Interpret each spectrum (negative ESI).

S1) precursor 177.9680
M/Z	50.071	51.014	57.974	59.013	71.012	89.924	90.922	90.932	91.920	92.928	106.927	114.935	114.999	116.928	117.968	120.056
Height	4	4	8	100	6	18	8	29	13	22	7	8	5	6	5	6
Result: Likely inorganic or metal-containing ion. Elutes at 10.1 min. Energy setting: 24.

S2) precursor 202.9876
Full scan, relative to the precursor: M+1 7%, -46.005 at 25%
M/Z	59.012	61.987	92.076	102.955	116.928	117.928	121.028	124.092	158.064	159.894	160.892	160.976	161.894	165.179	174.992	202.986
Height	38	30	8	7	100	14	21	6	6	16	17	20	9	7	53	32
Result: Mass differences fit CO to 174.992, C2H2O to 160.976. Formula: undetermined. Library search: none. Elutes at 10.0 min. Energy setting: 24.

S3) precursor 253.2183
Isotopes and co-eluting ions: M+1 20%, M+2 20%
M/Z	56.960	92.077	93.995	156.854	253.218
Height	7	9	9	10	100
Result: Tentative composition C16H29O2-. Possibly formed in the source. Elutes at 10.1 min. Energy setting: 24.

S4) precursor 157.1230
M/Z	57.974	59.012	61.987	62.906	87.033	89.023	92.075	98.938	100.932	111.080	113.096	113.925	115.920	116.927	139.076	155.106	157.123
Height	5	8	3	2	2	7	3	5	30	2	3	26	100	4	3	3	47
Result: Tentative composition C9H17O2-. Much of the strong signal is not assigned to this ion. The spectrum may be mixed. Elutes at 10.1 min. Energy setting: 24.

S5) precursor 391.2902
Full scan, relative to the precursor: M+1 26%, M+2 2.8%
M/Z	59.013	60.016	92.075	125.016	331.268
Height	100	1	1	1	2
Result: Candidate ion formulas, none certain: C21H43O4S- (77% of fragment height). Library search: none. Elutes at 10.1 min. Energy setting: 24.

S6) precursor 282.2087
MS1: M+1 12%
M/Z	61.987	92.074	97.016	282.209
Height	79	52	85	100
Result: Tentative composition C16H28NO3-. This scan alone may not settle the call. Elutes at 10.1 min. Energy setting: 24.

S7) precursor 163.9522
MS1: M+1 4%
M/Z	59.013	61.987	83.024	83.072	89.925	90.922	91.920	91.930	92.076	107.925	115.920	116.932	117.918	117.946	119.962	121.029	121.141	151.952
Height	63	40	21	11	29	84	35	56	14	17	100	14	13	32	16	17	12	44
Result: Likely inorganic or metal-containing ion. Elutes at 10.2 min. Energy setting: 24.

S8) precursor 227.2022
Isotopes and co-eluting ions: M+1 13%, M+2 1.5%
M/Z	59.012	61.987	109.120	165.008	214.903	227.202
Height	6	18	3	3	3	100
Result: Tentative composition C14H27O2-. Elutes at 10.0 min. Energy setting: 24.

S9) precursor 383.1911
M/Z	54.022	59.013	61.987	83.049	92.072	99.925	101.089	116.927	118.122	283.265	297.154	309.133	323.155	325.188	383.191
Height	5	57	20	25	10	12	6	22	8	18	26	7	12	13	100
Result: Formula: undetermined. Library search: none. The spectrum may be mixed. Elutes at 10.3 min. Energy setting: 24.

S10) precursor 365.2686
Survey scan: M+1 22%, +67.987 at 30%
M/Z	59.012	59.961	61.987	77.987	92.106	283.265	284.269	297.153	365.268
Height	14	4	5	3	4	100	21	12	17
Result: Candidate ion formulas, none certain: C22H37O4- (46% of fragment height). Top candidate: [M-H]- of C22H38O4. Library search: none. Elutes at 10.3 min. Energy setting: 24.

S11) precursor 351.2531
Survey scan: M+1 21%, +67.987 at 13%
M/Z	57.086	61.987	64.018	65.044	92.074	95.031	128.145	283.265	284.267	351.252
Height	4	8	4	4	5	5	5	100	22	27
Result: Tentative composition C21H35O4-. Elutes at 10.3 min. Energy setting: 24.

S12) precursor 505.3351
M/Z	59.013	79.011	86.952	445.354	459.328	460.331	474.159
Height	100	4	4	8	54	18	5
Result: Mass differences fit CH2O2 to 459.328. Formula: undetermined. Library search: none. The spectrum may be mixed. Elutes at 10.2 min. Energy setting: 24.

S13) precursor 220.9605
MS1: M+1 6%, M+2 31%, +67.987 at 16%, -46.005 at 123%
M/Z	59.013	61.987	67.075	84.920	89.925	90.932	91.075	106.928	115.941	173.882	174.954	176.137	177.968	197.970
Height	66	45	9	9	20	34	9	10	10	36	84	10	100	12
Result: Likely inorganic or metal-containing ion. Elutes at 10.3 min. Energy setting: 24.

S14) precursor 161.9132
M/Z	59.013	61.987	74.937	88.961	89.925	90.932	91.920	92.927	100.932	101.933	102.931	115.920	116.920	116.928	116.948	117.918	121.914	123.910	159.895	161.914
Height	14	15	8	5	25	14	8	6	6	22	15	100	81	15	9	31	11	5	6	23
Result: Likely inorganic or metal-containing ion. Elutes at 10.0 min. Energy setting: 24.

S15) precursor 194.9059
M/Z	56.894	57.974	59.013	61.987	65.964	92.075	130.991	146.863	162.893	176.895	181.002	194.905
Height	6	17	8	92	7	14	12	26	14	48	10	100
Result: Likely inorganic or metal-containing ion. Elutes at 10.1 min. Energy setting: 24.

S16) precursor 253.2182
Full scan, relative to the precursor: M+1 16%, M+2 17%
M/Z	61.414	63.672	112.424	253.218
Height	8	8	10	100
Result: Tentative composition C16H29O2-. Possibly formed in the source. Elutes at 10.3 min. Energy setting: 24.

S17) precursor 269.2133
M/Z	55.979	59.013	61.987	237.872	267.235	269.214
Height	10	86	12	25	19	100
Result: Candidate ion formulas, none certain: C16H29O3- (37% of fragment height). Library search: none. The spectrum may be mixed. Elutes at 10.1 min. Energy setting: 24.

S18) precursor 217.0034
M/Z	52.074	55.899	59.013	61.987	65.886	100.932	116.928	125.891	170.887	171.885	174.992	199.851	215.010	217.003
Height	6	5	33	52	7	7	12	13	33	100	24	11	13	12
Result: Formula: undetermined. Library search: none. The spectrum may be mixed. Elutes at 10.0 min. Energy setting: 24.

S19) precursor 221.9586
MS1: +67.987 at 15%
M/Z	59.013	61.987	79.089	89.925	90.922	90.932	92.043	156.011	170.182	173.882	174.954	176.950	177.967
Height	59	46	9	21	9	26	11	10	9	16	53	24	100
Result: Likely inorganic or metal-containing ion. Elutes at 10.0 min. Energy setting: 24.

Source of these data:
Organism: Homo sapiens
Instrument: Thermo Q Exactive Orbitrap
Sample: genotype: IFITM3 overexpression; strain: K562; material: cultured cells; chromatography: Reversed phase; ACQUITY UPLC HSS T3 (150 x 2.1mm,1.8um); group: K562 Oe-IFITM3
Project: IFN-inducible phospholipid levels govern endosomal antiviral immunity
